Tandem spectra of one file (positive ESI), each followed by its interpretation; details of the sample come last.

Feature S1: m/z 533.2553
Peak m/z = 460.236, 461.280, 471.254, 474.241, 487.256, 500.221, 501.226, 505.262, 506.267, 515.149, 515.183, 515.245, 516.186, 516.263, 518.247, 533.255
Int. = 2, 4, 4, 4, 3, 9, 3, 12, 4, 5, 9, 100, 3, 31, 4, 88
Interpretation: Tentative composition C33H33N4O3+. Elutes at 21.4 min.
Fragment ions: 515.245: C33H31N4O2+; 533.255: C33H33N4O3+ (precursor)
Chance of each structure for C33H32N4O3 [M+H]+: C=CC1=C(C)C2=NC1=CC1=NC(=CC3=C(C)C4=C(O)C5(O)C(=O)CCC6C(=C5C4=N3)NC(=C2)C6C)C(CC)=C1C 12%; C=CC1=C(C)C2=NC1=CC1=NC(=CC3=NC4=C5C6=NC(=C2)C(C)C6CCCC5(O)OC(=O)C4=C3C)C(CC)=C1C (in silico) 3%; something else 85%

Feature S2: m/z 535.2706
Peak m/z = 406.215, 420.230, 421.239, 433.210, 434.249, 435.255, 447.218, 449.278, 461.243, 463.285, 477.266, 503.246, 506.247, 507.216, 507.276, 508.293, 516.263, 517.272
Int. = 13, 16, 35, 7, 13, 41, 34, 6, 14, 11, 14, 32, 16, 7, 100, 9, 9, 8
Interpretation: Ion C33H35N4O3+, likely [M+H]+ of C33H34N4O3; structure open. Class: Tetrapyrroles and derivatives. Elutes at 21.5 min.
Fragment ions: 406.215: C27H26N4+•; 420.230: C28H28N4+•; 421.239: C28H29N4+; 434.249: C31H32NO+; 435.255: C29H31N4+; 447.218: C29H27N4O+; 463.285: C31H35N4+; 477.266: C31H33N4O+; 503.246: C32H31N4O2+; 507.276: C32H35N4O2+

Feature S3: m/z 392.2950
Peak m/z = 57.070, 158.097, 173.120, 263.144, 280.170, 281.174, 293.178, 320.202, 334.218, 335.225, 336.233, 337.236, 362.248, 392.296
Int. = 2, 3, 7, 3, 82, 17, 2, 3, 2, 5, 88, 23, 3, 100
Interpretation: Ion C27H38NO+, likely [M+H]+ of C27H37NO; structure open. Elutes at 21.7 min.
Fragment ions: 280.170: C19H22NO+; 336.233: C23H30NO+; 392.296: C27H38NO+ (precursor)

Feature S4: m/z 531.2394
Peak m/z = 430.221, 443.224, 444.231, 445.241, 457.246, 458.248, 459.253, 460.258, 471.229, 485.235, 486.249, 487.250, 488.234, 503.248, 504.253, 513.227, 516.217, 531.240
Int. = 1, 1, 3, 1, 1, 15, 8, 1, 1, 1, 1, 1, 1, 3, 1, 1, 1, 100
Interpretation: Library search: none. Ranked ion formulas (unconfirmed): C33H31N4O3+, score 0.51. Top candidate: [M+H]+ of C33H30N4O3. If C33H31N4O3+: assigned ions: 513.227 C33H29N4O2+, 487.250 C32H31N4O+, 485.235 C32H29N4O+, 443.224 C30H27N4+. Elutes at 21.9 min.

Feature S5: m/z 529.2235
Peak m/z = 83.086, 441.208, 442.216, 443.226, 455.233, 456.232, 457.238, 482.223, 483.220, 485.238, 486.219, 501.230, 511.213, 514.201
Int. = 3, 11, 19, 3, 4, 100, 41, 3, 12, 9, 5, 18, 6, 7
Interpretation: [M+H]+ of C33H28N4O3; a weak lead is Cc1cc(C)c(-c2c3nc(cc4nc(cc5[nH]c(c6c7[nH]c2cc7C(=O)OC6=O)CC5(C)C)C=C4)C=C3)c(C)c1 or something close to it. Elutes at 21.9 min.
Fragment ions: 441.208: C30H25N4+; 442.216: C32H28NO+; 456.232: C31H28N4+•; 457.238: C31H29N4+; 483.220: C32H27N4O+; 486.219: C32H28N3O2+; 501.230: C32H29N4O2+; 511.213: C33H27N4O2+
Chance of each structure for C33H28N4O3 [M+H]+: Cc1cc(C)c(-c2c3nc(cc4nc(cc5[nH]c(c6c7[nH]c2cc7C(=O)OC6=O)CC5(C)C)C=C4)C=C3)c(C)c1 30%; C=CC1=C(C)C2=NC1=CC1=NC(=CC3=NC4=C(C(=O)OC(=O)C4=C3C)C3=NC(=C2)C(C)=C3C=CC)C(CC)=C1C (in silico) 3%; something else 67%

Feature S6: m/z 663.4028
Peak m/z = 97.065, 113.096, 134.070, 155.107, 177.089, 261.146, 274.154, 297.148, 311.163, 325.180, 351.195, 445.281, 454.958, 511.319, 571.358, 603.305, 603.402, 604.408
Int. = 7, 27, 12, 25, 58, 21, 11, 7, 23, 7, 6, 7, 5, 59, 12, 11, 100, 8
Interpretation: Ion C42H56NaO5+, likely [M+Na]+ of C42H56O5; structure open. Class: Prenol lipids. This scan alone may not settle the call. Elutes at 22.0 min.
Fragment ions: 97.065: C6H9O+; 113.096: C7H13O+; 155.107: C9H15O2+; 177.089: C9H14NaO2+; 261.146: C14H22NaO3+; 274.154: C15H23NaO3+•; 297.148: C19H21O3+; 311.163: C18H24NaO3+; 325.180: C21H25O3+; 351.195: C23H27O3+; 571.358: C41H47O2+
Chance of each structure for C42H56O5 [M+Na]+: Crassostreaxanthin A acetate, CC(=O)CC1CC(C)C(C)(CC(=O)C(C)=CC=CC(C)=CC=CC=C(C)C=CC=C(C)C#CC2=C(C)CC(OC(C)=O)CC2(C)C)O1 24%; something else 76%

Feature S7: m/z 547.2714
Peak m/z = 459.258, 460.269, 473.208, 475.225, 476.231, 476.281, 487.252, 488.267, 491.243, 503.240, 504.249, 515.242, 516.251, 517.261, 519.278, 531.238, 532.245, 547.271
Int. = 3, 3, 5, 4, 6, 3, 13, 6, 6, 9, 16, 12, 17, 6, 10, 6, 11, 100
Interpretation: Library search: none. Formula: undetermined. Neutral losses: CH2O to 517.261. Elutes at 22.1 min.

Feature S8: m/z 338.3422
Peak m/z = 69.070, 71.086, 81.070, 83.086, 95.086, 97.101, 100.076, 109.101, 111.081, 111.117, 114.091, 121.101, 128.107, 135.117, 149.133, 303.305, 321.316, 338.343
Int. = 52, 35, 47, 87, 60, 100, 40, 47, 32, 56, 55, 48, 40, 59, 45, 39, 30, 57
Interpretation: Ion C22H44NO+, likely [M+H]+ of C22H43NO; structure open. Class: Fatty Acyls. Elutes at 22.1 min.
Fragment ions: 69.070: C5H9+; 71.086: C5H11+; 81.070: C6H9+; 83.086: C6H11+; 95.086: C7H11+; 97.101: C7H13+; 100.076: C5H10NO+; 109.101: C8H13+; 111.081: C7H11O+; 111.117: C8H15+; 114.091: C6H12NO+; 121.101: C9H13+; 128.107: C7H14NO+; 135.117: C10H15+; 149.133: C11H17+; 303.305: C22H39+; 321.316: C22H41O+; 338.343: C22H44NO+ (precursor)

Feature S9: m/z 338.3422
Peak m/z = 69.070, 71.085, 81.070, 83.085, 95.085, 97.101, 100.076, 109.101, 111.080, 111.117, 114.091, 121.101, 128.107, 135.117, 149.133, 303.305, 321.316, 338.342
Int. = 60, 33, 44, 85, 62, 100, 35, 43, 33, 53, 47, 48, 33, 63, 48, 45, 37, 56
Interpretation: Ion C22H44NO+, likely [M+H]+ of C22H43NO; structure open. Class: Fatty Acyls. Elutes at 22.3 min.
Fragment ions: 69.070: C5H9+; 71.085: C5H11+; 81.070: C6H9+; 83.085: C6H11+; 95.085: C7H11+; 97.101: C7H13+; 100.076: C5H10NO+; 109.101: C8H13+; 111.080: C7H11O+; 111.117: C8H15+; 114.091: C6H12NO+; 121.101: C9H13+; 128.107: C7H14NO+; 135.117: C10H15+; 149.133: C11H17+; 303.305: C22H39+; 321.316: C22H41O+; 338.342: C22H44NO+ (precursor)

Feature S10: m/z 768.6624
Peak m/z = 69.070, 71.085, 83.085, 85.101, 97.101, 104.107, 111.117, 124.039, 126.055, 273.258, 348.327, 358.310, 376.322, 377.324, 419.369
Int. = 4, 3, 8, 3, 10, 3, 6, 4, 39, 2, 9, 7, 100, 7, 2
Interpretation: Tentative composition C48H86N3O4+. Elutes at 22.4 min.
Fragment ions: 83.085: C6H11+; 97.101: C7H13+; 111.117: C8H15+; 124.039: C6H6NO2+; 126.055: C6H8NO2+; 348.327: C23H42NO+; 358.310: C24H40NO+; 376.322: C24H42NO2+

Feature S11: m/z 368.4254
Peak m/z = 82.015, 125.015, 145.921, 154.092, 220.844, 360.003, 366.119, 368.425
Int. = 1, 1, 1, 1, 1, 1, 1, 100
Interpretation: Tentative composition C25H54N+. Elutes at 22.5 min.

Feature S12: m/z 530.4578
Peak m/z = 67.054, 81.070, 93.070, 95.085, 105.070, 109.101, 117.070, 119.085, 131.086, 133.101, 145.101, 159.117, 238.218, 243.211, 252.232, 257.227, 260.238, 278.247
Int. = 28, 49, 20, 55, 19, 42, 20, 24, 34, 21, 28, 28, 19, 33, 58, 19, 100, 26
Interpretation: Ion C34H60NO3+, likely [M+H]+ of C34H59NO3; structure open. Class: Fatty Acyls. Elutes at 22.5 min.
Fragment ions: 67.054: C5H7+; 81.070: C6H9+; 93.070: C7H9+; 95.085: C7H11+; 105.070: C8H9+; 109.101: C8H13+; 117.070: C9H9+; 119.085: C9H11+; 131.086: C10H11+; 133.101: C10H13+; 145.101: C11H13+; 159.117: C12H15+; 243.211: C18H27+; 252.232: C16H30NO+; 257.227: C19H29+; 260.238: C18H30N+; 278.247: C18H32NO+

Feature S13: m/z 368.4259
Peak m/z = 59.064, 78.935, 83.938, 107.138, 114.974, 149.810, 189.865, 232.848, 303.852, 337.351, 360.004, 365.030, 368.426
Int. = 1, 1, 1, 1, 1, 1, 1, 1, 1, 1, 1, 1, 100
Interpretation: Tentative composition C25H54N+. This scan alone may not settle the call. Elutes at 22.5 min.

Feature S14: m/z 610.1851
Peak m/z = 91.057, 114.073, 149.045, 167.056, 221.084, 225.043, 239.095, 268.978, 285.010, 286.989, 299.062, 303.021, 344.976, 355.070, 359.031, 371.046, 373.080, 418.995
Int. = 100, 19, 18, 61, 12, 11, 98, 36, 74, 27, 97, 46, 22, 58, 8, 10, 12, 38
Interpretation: Likely siloxane background ion. Elutes at 22.5 min.

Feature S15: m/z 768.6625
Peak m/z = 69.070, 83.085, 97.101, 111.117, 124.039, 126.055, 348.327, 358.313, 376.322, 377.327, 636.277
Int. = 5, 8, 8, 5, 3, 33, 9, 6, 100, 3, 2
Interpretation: Tentative composition C48H86N3O4+. Elutes at 22.5 min.
Fragment ions: 69.070: C5H9+; 83.085: C6H11+; 97.101: C7H13+; 111.117: C8H15+; 126.055: C6H8NO2+; 348.327: C23H42NO+; 376.322: C24H42NO2+

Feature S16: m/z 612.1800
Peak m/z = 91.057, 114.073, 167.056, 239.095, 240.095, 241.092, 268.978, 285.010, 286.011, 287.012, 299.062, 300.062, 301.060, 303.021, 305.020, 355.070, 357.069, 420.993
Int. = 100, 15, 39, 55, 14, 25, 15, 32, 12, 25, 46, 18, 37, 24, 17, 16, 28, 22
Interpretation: Likely siloxane background ion. This scan alone may not settle the call. Elutes at 22.6 min.

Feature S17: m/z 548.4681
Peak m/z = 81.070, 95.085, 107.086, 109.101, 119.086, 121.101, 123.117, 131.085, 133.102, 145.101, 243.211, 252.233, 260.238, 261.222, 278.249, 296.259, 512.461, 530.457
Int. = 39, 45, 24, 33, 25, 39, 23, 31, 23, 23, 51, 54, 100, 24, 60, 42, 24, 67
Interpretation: Tentatively the lipid Cer 34:4;O3 (C34H61NO4, [M+H]+). Elutes at 22.6 min.
Fragment ions: 81.070: C6H9+; 95.085: C7H11+; 107.086: C8H11+; 109.101: C8H13+; 119.086: C9H11+; 121.101: C9H13+; 123.117: C9H15+; 131.085: C10H11+; 133.102: C10H13+; 145.101: C11H13+; 243.211: C18H27+; 252.233: C16H30NO+; 260.238: C18H30N+; 261.222: C18H29O+; 278.249: C18H32NO+; 296.259: C18H34NO2+; 530.457: C34H60NO3+

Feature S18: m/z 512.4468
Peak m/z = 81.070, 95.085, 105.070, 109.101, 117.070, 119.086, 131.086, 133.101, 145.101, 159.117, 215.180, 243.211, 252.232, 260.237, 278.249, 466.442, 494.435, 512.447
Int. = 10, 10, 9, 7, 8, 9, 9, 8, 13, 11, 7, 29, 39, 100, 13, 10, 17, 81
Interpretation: Tentative composition C34H58NO2+. Elutes at 22.6 min.
Fragment ions: 81.070: C6H9+; 95.085: C7H11+; 105.070: C8H9+; 109.101: C8H13+; 117.070: C9H9+; 119.086: C9H11+; 131.086: C10H11+; 133.101: C10H13+; 145.101: C11H13+; 159.117: C12H15+; 215.180: C16H23+; 243.211: C18H27+; 252.232: C16H30NO+; 260.237: C18H30N+; 278.249: C18H32NO+; 466.442: C33H56N+; 494.435: C34H56NO+; 512.447: C34H58NO2+ (precursor)

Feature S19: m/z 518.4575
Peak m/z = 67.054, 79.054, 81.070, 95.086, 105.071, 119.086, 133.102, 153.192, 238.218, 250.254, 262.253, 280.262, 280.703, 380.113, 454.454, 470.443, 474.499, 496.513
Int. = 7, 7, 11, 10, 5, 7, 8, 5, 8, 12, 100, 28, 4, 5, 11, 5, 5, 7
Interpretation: Tentatively the lipid Cer 33:4;O2 (C33H59NO3, [M+H]+). Elutes at 22.6 min.
Fragment ions: 67.054: C5H7+; 79.054: C6H7+; 81.070: C6H9+; 95.086: C7H11+; 105.071: C8H9+; 119.086: C9H11+; 133.102: C10H13+; 250.254: C17H32N+; 262.253: C18H32N+

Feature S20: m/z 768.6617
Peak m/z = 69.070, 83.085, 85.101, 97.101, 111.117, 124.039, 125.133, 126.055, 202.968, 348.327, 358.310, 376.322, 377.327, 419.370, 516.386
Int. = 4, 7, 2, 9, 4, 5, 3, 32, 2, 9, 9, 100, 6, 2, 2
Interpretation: Tentative composition C48H86N3O4+. Elutes at 22.6 min.
Fragment ions: 83.085: C6H11+; 97.101: C7H13+; 111.117: C8H15+; 124.039: C6H6NO2+; 126.055: C6H8NO2+; 348.327: C23H42NO+; 358.310: C24H40NO+; 376.322: C24H42NO2+

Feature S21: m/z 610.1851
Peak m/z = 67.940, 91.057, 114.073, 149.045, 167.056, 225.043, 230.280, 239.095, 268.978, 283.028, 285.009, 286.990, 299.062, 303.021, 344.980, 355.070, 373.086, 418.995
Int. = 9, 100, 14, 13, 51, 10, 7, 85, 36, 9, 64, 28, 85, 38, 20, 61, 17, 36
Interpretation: Likely siloxane background ion. Elutes at 22.7 min.

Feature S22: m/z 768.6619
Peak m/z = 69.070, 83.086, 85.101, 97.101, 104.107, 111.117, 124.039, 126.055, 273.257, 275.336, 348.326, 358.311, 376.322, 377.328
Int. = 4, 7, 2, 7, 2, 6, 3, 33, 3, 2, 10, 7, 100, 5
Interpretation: Tentative composition C48H86N3O4+. Elutes at 22.7 min.
Fragment ions: 83.086: C6H11+; 97.101: C7H13+; 111.117: C8H15+; 126.055: C6H8NO2+; 348.326: C23H42NO+; 358.311: C24H40NO+; 376.322: C24H42NO2+

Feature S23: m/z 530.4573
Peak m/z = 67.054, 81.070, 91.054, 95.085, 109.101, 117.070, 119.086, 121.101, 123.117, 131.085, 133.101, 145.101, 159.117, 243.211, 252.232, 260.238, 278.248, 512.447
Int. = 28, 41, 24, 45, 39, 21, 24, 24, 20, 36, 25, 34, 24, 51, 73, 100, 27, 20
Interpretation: Ion C34H60NO3+, likely [M+H]+ of C34H59NO3; structure open. Elutes at 22.8 min.
Fragment ions: 67.054: C5H7+; 81.070: C6H9+; 91.054: C7H7+; 95.085: C7H11+; 109.101: C8H13+; 117.070: C9H9+; 119.086: C9H11+; 121.101: C9H13+; 123.117: C9H15+; 131.085: C10H11+; 133.101: C10H13+; 145.101: C11H13+; 159.117: C12H15+; 243.211: C18H27+; 252.232: C16H30NO+; 260.238: C18H30N+; 278.248: C18H32NO+; 512.447: C34H58NO2+

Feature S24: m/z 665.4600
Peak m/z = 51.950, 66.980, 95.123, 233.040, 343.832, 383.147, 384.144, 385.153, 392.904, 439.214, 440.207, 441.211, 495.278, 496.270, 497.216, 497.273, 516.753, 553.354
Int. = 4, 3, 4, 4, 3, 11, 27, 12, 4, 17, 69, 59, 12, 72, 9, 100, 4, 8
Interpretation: Composition C42H64O4P+; not identified further. The selected precursor is its M+2 isotope peak. Elutes at 22.9 min.

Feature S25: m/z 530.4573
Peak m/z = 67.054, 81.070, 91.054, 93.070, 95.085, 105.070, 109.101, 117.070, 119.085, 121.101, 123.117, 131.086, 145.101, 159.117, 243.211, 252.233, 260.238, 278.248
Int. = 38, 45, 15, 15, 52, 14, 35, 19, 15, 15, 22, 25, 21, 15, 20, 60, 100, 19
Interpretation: Ion C34H60NO3+, likely [M+H]+ of C34H59NO3; structure open. Elutes at 23.0 min.
Fragment ions: 67.054: C5H7+; 81.070: C6H9+; 91.054: C7H7+; 93.070: C7H9+; 95.085: C7H11+; 105.070: C8H9+; 109.101: C8H13+; 117.070: C9H9+; 119.085: C9H11+; 121.101: C9H13+; 123.117: C9H15+; 131.086: C10H11+; 145.101: C11H13+; 159.117: C12H15+; 243.211: C18H27+; 252.233: C16H30NO+; 260.238: C18H30N+; 278.248: C18H32NO+

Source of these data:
Source given for the study: environmental samples
Acquired on: Q Exactive
Preparation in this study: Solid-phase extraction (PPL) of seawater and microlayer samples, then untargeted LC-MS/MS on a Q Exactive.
Material: total organic matter
Extract: solid-phase extraction (PPL)
Setting: seaspray mesocosm
Project: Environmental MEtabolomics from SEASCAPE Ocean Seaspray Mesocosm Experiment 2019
